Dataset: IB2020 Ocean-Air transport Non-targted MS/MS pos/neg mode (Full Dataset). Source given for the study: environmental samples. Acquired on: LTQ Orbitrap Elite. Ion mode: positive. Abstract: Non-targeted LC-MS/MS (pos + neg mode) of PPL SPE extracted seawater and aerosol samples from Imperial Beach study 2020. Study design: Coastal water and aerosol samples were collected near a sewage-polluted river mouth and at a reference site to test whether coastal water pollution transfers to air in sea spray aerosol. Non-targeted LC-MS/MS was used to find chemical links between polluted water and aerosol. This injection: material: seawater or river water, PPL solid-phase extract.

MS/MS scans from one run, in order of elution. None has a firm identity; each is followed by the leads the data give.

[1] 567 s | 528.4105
371.2266 : 2.8
365.3037 : 5.6 C23H41O3+
327.1992 : 3.2
283.1737 : 3.8
221.1371 : 2.7
177.1115 : 28.0 C8H17O4+
164.0076 : 3.2
141.1630 : 4.1 C10H21+
133.0853 : 98.5 C6H13O3+
117.0903 : 5.5 C6H13O2+
107.0696 : 6.5 C4H11O3+
99.1166 : 3.4
89.0591 : 100.0 C4H9O2+
87.0435 : 5.0 C4H7O2+
85.1006 : 21.9 C6H13+
73.0641 : 2.8
71.0851 : 14.0 C5H11+
57.0695 : 5.1 C4H9+
Call: Likely CCCCCCCCCCOCCOCCOCCOCCOCCOCCOCCOCCO or a close isomer (C26H54O9, [M+NH4]+). Class: Organooxygen compounds.
Chance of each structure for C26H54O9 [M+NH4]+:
CCCCCCCCCCOCCOCCOCCOCCOCCOCCOCCOCCO, p=0.70
other, p=0.30

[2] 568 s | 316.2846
316.2836 : 19.3 C18H38NO3+ precursor
298.2731 : 5.2 C18H36NO2+ (loss of H2O)
255.2309 : 36.8 C16H31O2+ (loss of C2H7NO)
106.0856 : 100.0 C4H12NO2+
88.0751 : 48.1 C4H10NO+
70.0647 : 2.5
Call: Likely N,N-bis(2-hydroxyethyl)tetradecanamide, CCCCCCCCCCCCCC(=O)N(CCO)CCO or a close isomer (C18H37NO3, [M+H]+).
Chance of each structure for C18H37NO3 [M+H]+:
N,N-bis(2-hydroxyethyl)tetradecanamide, CCCCCCCCCCCCCC(=O)N(CCO)CCO, p=0.73
other, p=0.27

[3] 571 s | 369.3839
369.3828 : 94.2 C23H49N2O+ precursor
325.3283 : 24.5
324.3251 : 100.0 C21H42NO+ (loss of C2H7N)
Call: Likely Stearamidopropyl dimethylamine, CCCCCCCCCCCCCCCCCC(=O)NCCCN(C)C or a close isomer (C23H48N2O, [M+H]+).
Chance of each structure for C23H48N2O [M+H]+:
Stearamidopropyl dimethylamine, CCCCCCCCCCCCCCCCCC(=O)NCCCN(C)C, p=0.80
other, p=0.20

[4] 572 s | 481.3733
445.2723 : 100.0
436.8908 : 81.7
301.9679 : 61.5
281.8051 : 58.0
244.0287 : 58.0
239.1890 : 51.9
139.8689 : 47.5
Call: Best ion formula, uncertain: C25H53O8+. A better scan would help confirm this.

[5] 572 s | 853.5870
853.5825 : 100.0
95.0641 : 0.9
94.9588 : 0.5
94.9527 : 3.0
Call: Best ion formula, uncertain: C42H86NaO15+. This ion alone may not settle the call.

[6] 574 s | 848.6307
724.7632 : 6.2
706.3987 : 6.4
557.6722 : 6.0
544.4758 : 6.0
542.9709 : 5.6
429.3049 : 6.2
428.9416 : 5.9
299.3527 : 5.7
233.1740 : 11.5 C12H25O4+
231.7632 : 5.5
175.1320 : 27.4 C9H19O3+
170.9462 : 5.7
152.0219 : 6.0
117.0903 : 100.0 C6H13O2+
115.0748 : 19.7 C6H11O2+
83.0671 : 6.0
60.0342 : 6.0
59.0490 : 9.0 C3H7O+
Call: [M+NH4]+ of C42H86O15, probably CC(O)COC(C)COC(C)COC(C)COC(C)COC(C)COC(C)COC(C)COC(C)COC(C)COC(C)COC(C)COC(C)COC(C)CO. Class: Organooxygen compounds.
Chance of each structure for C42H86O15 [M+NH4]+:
CC(O)COC(C)COC(C)COC(C)COC(C)COC(C)COC(C)COC(C)COC(C)COC(C)COC(C)COC(C)COC(C)COC(C)CO, p=0.71
other, p=0.29

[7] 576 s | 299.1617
281.2247 : 12.1
281.1906 : 26.1
281.1546 : 9.2
271.2052 : 13.3
253.1942 : 28.7
243.1367 : 8.3
239.1788 : 13.6
225.1630 : 8.4
199.0724 : 100.0 C6H16O5P+
197.1318 : 10.1
171.1160 : 11.2
159.1164 : 8.8 C12H15+
145.1005 : 11.4 C11H13+
143.0099 : 24.6 C2H8O5P+
101.0955 : 37.6 C6H13O+
98.9836 : 10.6 H4O4P+
83.0850 : 26.5 C6H11+
57.0695 : 19.9 C4H9+
Call: Likely Bis(2-butoxyethyl) hydrogen phosphate, CCCCOCCOP(=O)(O)OCCOCCCC or a close isomer (C12H27O6P, [M+H]+).
Chance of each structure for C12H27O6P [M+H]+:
Bis(2-butoxyethyl) hydrogen phosphate, CCCCOCCOP(=O)(O)OCCOCCCC, p=0.30
other, p=0.70

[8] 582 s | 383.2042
383.2028 : 100.0 C18H32NaO7+ precursor
328.1439 : 2.2
327.1404 : 15.3 C14H24NaO7+ (loss of C4H8)
282.1384 : 0.6
281.1350 : 4.3 C13H22NaO5+
268.1226 : 0.9
267.1195 : 7.2 C12H20NaO5+
253.0676 : 0.6
225.0727 : 0.5
207.0623 : 0.6 C9H12NaO4+
Call: [M+Na]+ of C18H32O7, probably Tributyl citrate, CCCCOC(=O)CC(O)(CC(=O)OCCCC)C(=O)OCCCC.
Chance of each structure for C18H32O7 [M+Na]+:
Tributyl citrate, CCCCOC(=O)CC(O)(CC(=O)OCCCC)C(=O)OCCCC, p=0.86
tris(2-methylpropyl) 2-hydroxypropane-1,2,3-tricarboxylate, CC(C)COC(=O)CC(O)(CC(=O)OCC(C)C)C(=O)OCC(C)C, p=0.06
other, p=0.08

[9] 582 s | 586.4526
311.2938 : 14.3 C20H39O2+
283.1742 : 17.1 C12H27O7+
201.1111 : 10.6 C10H17O4+
177.1110 : 12.0 C8H17O4+
171.1732 : 6.0 C11H23O+
153.1638 : 3.6
133.0851 : 45.8 C6H13O3+
117.0902 : 29.5 C6H13O2+
113.1316 : 14.2 C8H17+
111.1158 : 4.7 C8H15+
97.1003 : 8.7 C7H13+
89.0590 : 40.0 C4H9O2+
87.0434 : 6.6 C4H7O2+
83.0850 : 3.4
71.0849 : 100.0 C5H11+
69.0696 : 3.2
59.0486 : 19.5 C3H7O+
57.0693 : 28.0 C4H9+
Call: Tentatively CCCCCCCCCCCOCCOCCOCCOCCOCCOCCOCCOCCOCCO or a related isomer (C29H60O10, [M+NH4]+).

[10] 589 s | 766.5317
291.2307 : 80.4 C19H31O2+
273.2212 : 6.5
247.2045 : 66.7 C17H27O+
245.1914 : 4.7
209.1168 : 6.0 C12H17O3+
177.1109 : 16.0 C8H17O4+
165.0903 : 16.2 C10H13O2+
163.1120 : 5.5 C11H15O+
149.0959 : 7.3 C10H13O+
147.0797 : 16.1 C10H11O+
133.0852 : 100.0 C6H13O3+
131.0701 : 7.6 C6H11O3+
121.0639 : 13.5 C8H9O+
107.0702 : 5.4 C4H11O3+
89.0590 : 98.9 C4H9O2+
87.0434 : 17.1 C4H7O2+
85.1006 : 15.4 C6H13+
71.0850 : 19.2 C5H11+
Call: Tentatively CCCCCCCCCc1ccc(OCCOCCOCCOCCOCCOCCOCCOCCOCCOCCOCCOCCO)cc1 or a related isomer (C39H72O13, [M+NH4]+).
Chance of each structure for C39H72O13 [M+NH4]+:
CCCCCCCCCc1ccc(OCCOCCOCCOCCOCCOCCOCCOCCOCCOCCOCCOCCO)cc1, p=0.33
CCCCCCC(C)(C)c1ccc(OCCOCCOCCOCCOCCOCCOCCOCCOCCOCCOCCOCCO)cc1, p=0.04
other, p=0.63

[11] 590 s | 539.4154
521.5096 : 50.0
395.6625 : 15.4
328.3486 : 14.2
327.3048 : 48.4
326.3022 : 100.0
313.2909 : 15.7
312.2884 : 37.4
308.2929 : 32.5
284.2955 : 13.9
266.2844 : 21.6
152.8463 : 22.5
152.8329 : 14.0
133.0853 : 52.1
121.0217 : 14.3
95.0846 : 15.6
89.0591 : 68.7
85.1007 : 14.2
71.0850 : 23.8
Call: Best ion formula, uncertain: C28H59O9+.

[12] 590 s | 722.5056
291.2306 : 80.1 C19H31O2+
273.2200 : 8.3 C19H29O+
247.2046 : 69.0 C17H27O+
209.1163 : 7.4 C12H17O3+
191.1063 : 6.9 C12H15O2+
177.1116 : 19.1 C8H17O4+
165.0902 : 16.8 C10H13O2+
163.1111 : 6.3 C11H15O+
149.0952 : 6.7 C10H13O+
147.0798 : 16.2 C10H11O+
133.0852 : 97.2 C6H13O3+
131.0697 : 11.0 C6H11O3+
121.0640 : 15.4 C8H9O+
107.0695 : 7.5 C4H11O3+
89.0591 : 100.0 C4H9O2+
87.0435 : 23.8 C4H7O2+
85.1006 : 18.2 C6H13+
71.0850 : 21.0 C5H11+
Call: Tentatively CCCCCCCCCc1ccc(OCCOCCOCCOCCOCCOCCOCCOCCOCCOCCOCCO)cc1 or a related isomer (C37H68O12, [M+NH4]+). Class: Phenol ethers.
Chance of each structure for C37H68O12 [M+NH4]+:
CCCCCCCCCc1ccc(OCCOCCOCCOCCOCCOCCOCCOCCOCCOCCOCCO)cc1, p=0.37
CCCCCCC(C)(C)c1ccc(OCCOCCOCCOCCOCCOCCOCCOCCOCCOCCOCCO)cc1, p=0.11
CCC(C)CCC(CC)c1ccc(OCCOCCOCCOCCOCCOCCOCCOCCOCCOCCOCCO)cc1, p=0.06
other, p=0.46

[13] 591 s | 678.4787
291.2311 : 79.2 C19H31O2+
273.2198 : 8.9 C19H29O+
247.2048 : 62.9 C17H27O+
209.1170 : 8.9 C12H17O3+
191.1066 : 5.3 C12H15O2+
177.1120 : 17.3 C8H17O4+
165.0905 : 22.8 C10H13O2+
163.1119 : 5.0 C11H15O+
149.0955 : 9.9 C10H13O+
147.0799 : 13.6 C10H11O+
133.0854 : 100.0 C6H13O3+
131.0696 : 6.9 C6H11O3+
121.0642 : 14.9 C8H9O+
107.0699 : 7.0 C4H11O3+
89.0592 : 88.9 C4H9O2+
87.0435 : 14.5 C4H7O2+
85.1005 : 16.3 C6H13+
71.0851 : 19.3 C5H11+
Call: Tentatively CCCCCCCCCc1ccc(OCCOCCOCCOCCOCCOCCOCCOCCOCCOCCO)cc1 or a related isomer (C35H64O11, [M+NH4]+).
Chance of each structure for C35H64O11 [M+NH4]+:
CCCCCCCCCc1ccc(OCCOCCOCCOCCOCCOCCOCCOCCOCCOCCO)cc1, p=0.17
CCCCCCC(C)(C)c1ccc(OCCOCCOCCOCCOCCOCCOCCOCCOCCOCCO)cc1, p=0.14
CC(C)CC(C)CC(C)c1ccc(OCCOCCOCCOCCOCCOCCOCCOCCOCCOCCO)cc1, p=0.06
other, p=0.63

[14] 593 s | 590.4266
291.2306 : 91.7 C19H31O2+
273.2199 : 5.9 C19H29O+
247.2047 : 58.3 C17H27O+
209.1167 : 15.2 C12H17O3+
193.1216 : 4.3 C12H17O2+
177.1112 : 18.1
165.0902 : 35.6 C10H13O2+
149.0952 : 5.1 C10H13O+
147.0799 : 14.8 C10H11O+
133.0852 : 100.0
131.0700 : 4.7 C6H11O3+
121.0641 : 22.7 C8H9O+
107.0695 : 6.9 C4H11O3+
89.0590 : 82.6
87.0434 : 11.3 C4H7O2+
85.1006 : 17.6 C6H13+
71.0850 : 15.8 C5H11+
57.0698 : 4.4 C4H9+
Call: Tentatively CCCCCCCCCc1ccc(OCCOCCOCCOCCOCCOCCOCCOCCO)cc1 or a related isomer (C31H56O9, [M+NH4]+).
Chance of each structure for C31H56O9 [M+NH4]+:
CCCCCCCCCc1ccc(OCCOCCOCCOCCOCCOCCOCCOCCO)cc1, p=0.30
CCCCCCC(C)(C)c1ccc(OCCOCCOCCOCCOCCOCCOCCOCCO)cc1, p=0.20
other, p=0.50

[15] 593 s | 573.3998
573.3958 : 100.0 C31H57O9+ precursor
291.2311 : 54.5 C19H31O2+
247.2048 : 58.8 C17H27O+
209.1166 : 6.0 C12H17O3+
177.1114 : 8.6
170.8887 : 4.7
165.0906 : 26.9 C10H13O2+
163.1109 : 8.0 C11H15O+
149.0950 : 12.8 C10H13O+
147.0799 : 17.8 C10H11O+
133.0853 : 63.5
121.1002 : 4.9 C9H13+
121.0641 : 31.4 C8H9O+
89.0591 : 79.6
87.0436 : 10.7 C4H7O2+
85.1007 : 21.2 C6H13+
71.0851 : 14.8 C5H11+
57.0697 : 5.2 C4H9+
Call: Tentatively CCCCCCCCCc1ccc(OCCOCCOCCOCCOCCOCCOCCOCCO)cc1 or a related isomer (C31H56O9, [M+H]+).
Chance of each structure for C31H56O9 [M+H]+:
CCCCCCCCCc1ccc(OCCOCCOCCOCCOCCOCCOCCOCCO)cc1, p=0.24
CCCCCCC(C)(C)c1ccc(OCCOCCOCCOCCOCCOCCOCCOCCO)cc1, p=0.06
CCC(C)CCC(CC)c1ccc(OCCOCCOCCOCCOCCOCCOCCOCCO)cc1, p=0.03
other, p=0.67

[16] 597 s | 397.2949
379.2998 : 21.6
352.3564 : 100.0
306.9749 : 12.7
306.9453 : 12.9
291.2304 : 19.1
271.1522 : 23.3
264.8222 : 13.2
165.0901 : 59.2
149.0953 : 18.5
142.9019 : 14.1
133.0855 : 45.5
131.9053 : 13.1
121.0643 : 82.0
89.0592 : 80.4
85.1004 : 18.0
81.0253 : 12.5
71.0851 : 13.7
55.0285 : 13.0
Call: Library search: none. No confident formula. Low-mass fragments fit 149.0953 C10H13O+, 133.0855 C6H13O3+, 121.0643 C8H9O+, 89.0592 C4H9O2+, 85.1004 C6H13+, 71.0851 C5H11+, 55.0285 C2H3N2+. Commonly read as 133.0855 (polyethylene glycol unit), 89.0592 (polyethylene glycol unit), though other structures fit.

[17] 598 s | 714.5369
456.2881 : 3.6
266.8038 : 3.7
264.7679 : 3.7
264.7220 : 3.5
185.0213 : 5.5
175.1325 : 8.9 C9H19O3+
157.1216 : 100.0 C9H17O2+
117.0902 : 16.6 C6H13O2+
115.0748 : 40.4 C6H11O2+
101.0959 : 5.8 C6H13O+
99.0798 : 38.8 C6H11O+
97.0644 : 6.7 C6H9O+
81.0697 : 11.7 C6H9+
75.0438 : 4.8 C3H7O2+
63.9108 : 4.1
59.0487 : 19.7 C3H7O+
57.0336 : 53.8 C3H5O+
55.9127 : 3.5
Call: Best ion formula, uncertain: C36H76NO12+.
Chance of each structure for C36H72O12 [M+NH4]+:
C=CCOCC(C)OCC(C)OCC(C)OCC(C)OCC(C)OCC(C)OCC(C)OCC(C)OCC(C)OCC(C)OCC(C)O (in silico), p=0.14
other, p=0.86

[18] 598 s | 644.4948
283.1731 : 8.0 C12H27O7+
177.1111 : 26.5 C8H17O4+
171.1737 : 4.7 C11H23O+
134.0885 : 5.6
133.0852 : 100.0 C6H13O3+
131.0699 : 3.9
117.0903 : 32.4 C6H13O2+
113.1318 : 11.9 C8H17+
107.0696 : 6.4 C4H11O3+
97.1004 : 8.8 C7H13+
90.0623 : 4.0
89.0590 : 96.0 C4H9O2+
87.0434 : 7.2 C4H7O2+
85.1004 : 5.2 C6H13+
72.0884 : 4.2
71.0850 : 71.1 C5H11+
59.0486 : 21.4 C3H7O+
57.0694 : 22.4 C4H9+
Call: Tentatively CCCCCCCCCCCCOCCOCCOCCOCCOCCOCCOCCOCCOCCOCCO or a related isomer (C32H66O11, [M+NH4]+).
Chance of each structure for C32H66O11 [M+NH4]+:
CCCCCCCCCCCCOCCOCCOCCOCCOCCOCCOCCOCCOCCOCCO, p=0.52
other, p=0.48

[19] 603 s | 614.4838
514.3169 : 8.0
311.2915 : 7.7
239.8025 : 8.4
229.1417 : 7.3 C12H21O4+
177.1112 : 11.6 C8H17O4+
173.1531 : 78.1 C10H21O2+
168.1503 : 7.8
133.0855 : 52.9 C6H13O3+
117.0905 : 36.0 C6H13O2+
115.1108 : 38.1 C7H15O+
103.0384 : 11.7 C4H7O3+
101.0954 : 8.0 C6H13O+
89.0591 : 57.4 C4H9O2+
87.0438 : 8.2 C4H7O2+
85.1004 : 14.2 C6H13+
71.0850 : 19.0 C5H11+
59.0487 : 100.0 C3H7O+
57.0698 : 19.3 C4H9+
Call: Tentatively CCCCCCCCCCCCCOCCOCCOCCOCCOCCOCCOCCOCCOCCO or a related isomer (C31H64O10, [M+NH4]+).
Chance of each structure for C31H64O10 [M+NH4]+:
CCCCCCCCCCCCCOCCOCCOCCOCCOCCOCCOCCOCCOCCO, p=0.09
CCCCCCCCCCOCC(C)OCC(C)OCC(C)OCCOCCOCCOCCOCCOCCO, p=0.07
CCCCCCCOCC(C)OCC(C)OCC(C)OCC(C)OCC(C)OCC(C)OCCOCCOCCO (in silico), p=0.05
other, p=0.79

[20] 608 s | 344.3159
344.3148 : 15.4 C20H42NO3+ precursor
326.3043 : 4.6 C20H40NO2+ (loss of H2O)
284.2656 : 3.5
283.2622 : 29.0 C18H35O2+ (loss of C2H7NO)
107.0888 : 2.1
106.0856 : 100.0 C4H12NO2+
88.0751 : 45.4 C4H10NO+
70.0647 : 2.8
Call: Likely N,N-bis(2-hydroxyethyl)hexadecanamide, CCCCCCCCCCCCCCCC(=O)N(CCO)CCO or a close isomer (C20H41NO3, [M+H]+).
Chance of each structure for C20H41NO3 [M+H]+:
N,N-bis(2-hydroxyethyl)hexadecanamide, CCCCCCCCCCCCCCCC(=O)N(CCO)CCO, p=0.78
other, p=0.22

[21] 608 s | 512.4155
327.2014 : 4.4
257.2469 : 4.2 C16H33O2+
239.1490 : 3.5
177.1113 : 25.1 C8H17O4+
169.1943 : 3.2
133.0852 : 89.6 C6H13O3+
130.0860 : 3.2
117.0903 : 5.8 C6H13O2+
111.1164 : 3.6
107.0695 : 8.6 C4H11O3+
99.1159 : 3.7
97.1004 : 4.2 C7H13+
89.0591 : 100.0 C4H9O2+
87.0436 : 3.8
85.1006 : 19.5 C6H13+
73.0644 : 5.9 C4H9O+
71.0849 : 20.9 C5H11+
57.0694 : 8.9 C4H9+
Call: Tentatively Dodecylheptaglycol, CCCCCCCCCCCCOCCOCCOCCOCCOCCOCCOCCO or a related isomer (C26H54O8, [M+NH4]+).
Chance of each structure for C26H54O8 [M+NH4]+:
Dodecylheptaglycol, CCCCCCCCCCCCOCCOCCOCCOCCOCCOCCOCCO, p=0.69
other, p=0.31

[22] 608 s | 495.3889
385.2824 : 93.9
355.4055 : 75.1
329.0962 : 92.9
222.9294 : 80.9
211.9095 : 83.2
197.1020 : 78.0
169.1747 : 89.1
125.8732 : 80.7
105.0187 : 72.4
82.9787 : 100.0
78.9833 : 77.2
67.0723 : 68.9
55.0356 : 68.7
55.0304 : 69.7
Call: Best ion formula, uncertain: C26H55O8+. A better scan would help confirm this.

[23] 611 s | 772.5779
654.8303 : 3.7
620.6353 : 3.9
429.2902 : 3.3
382.3781 : 3.6
382.0339 : 3.5
284.1224 : 3.3
243.8863 : 5.3
175.1318 : 3.3
157.1217 : 100.0 C9H17O2+
117.0901 : 17.0 C6H13O2+
115.0748 : 40.9 C6H11O2+
101.0956 : 8.4 C6H13O+
99.0798 : 37.8 C6H11O+
97.0642 : 6.0 C6H9O+
96.9124 : 3.4
81.0696 : 13.2 C6H9+
59.0487 : 19.1 C3H7O+
57.0331 : 52.9 C3H5O+
Call: C39H82NO13+; most likely C39H78O13 as [M+NH4]+. No structure assigned.
Chance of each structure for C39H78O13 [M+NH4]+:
C=CCOCC(C)OCC(C)OCC(C)OCC(C)OCC(C)OCC(C)OCC(C)OCC(C)OCC(C)OCC(C)OCC(C)OCC(C)O (in silico), p=0.13
C=CCOC(C)COC(C)COC(C)COC(C)COC(C)COC(C)COC(C)COC(C)COC(C)COC(C)COC(C)COC(C)CO (in silico), p=0.06
other, p=0.81

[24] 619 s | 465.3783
343.7647 : 7.0
280.9537 : 5.7
271.0114 : 6.5
210.8394 : 6.3
185.0198 : 10.3
148.0438 : 5.7
119.8515 : 6.2
117.0905 : 41.6 C6H13O2+
111.1153 : 7.2
97.1004 : 15.6 C7H13+
89.0592 : 6.9
81.9486 : 5.3
77.9332 : 5.4
71.0850 : 100.0 C5H11+
70.0836 : 6.0
59.0487 : 41.9 C3H7O+
57.0694 : 34.6 C4H9+
Call: C25H53O7+; most likely C25H52O7 as [M+H]+. No structure assigned.

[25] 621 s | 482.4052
443.3264 : 8.2
393.7921 : 3.9
388.3675 : 5.2
283.1736 : 48.7 C12H27O7+
239.1461 : 10.1
224.1472 : 5.4
195.1205 : 6.6
177.1113 : 33.5
133.0852 : 100.0
117.0899 : 8.0 C6H13O2+
113.1313 : 6.0 C8H17+
107.0693 : 8.3 C4H11O3+
89.0590 : 82.8
87.0430 : 4.3 C4H7O2+
85.1004 : 10.6 C6H13+
71.0850 : 21.1 C5H11+
59.0487 : 9.3 C3H7O+
57.0695 : 9.1 C4H9+
Call: C25H56NO7+; most likely C25H52O7 as [M+NH4]+. No structure assigned.
Chance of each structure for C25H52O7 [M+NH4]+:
CCCCCCCCCCCCCOCCOCCOCCOCCOCCOCCO, p=0.27
CCCCCCCCCCCC(C)OCCOCCOCCOCCOCCOCCO (in silico), p=0.08
other, p=0.65
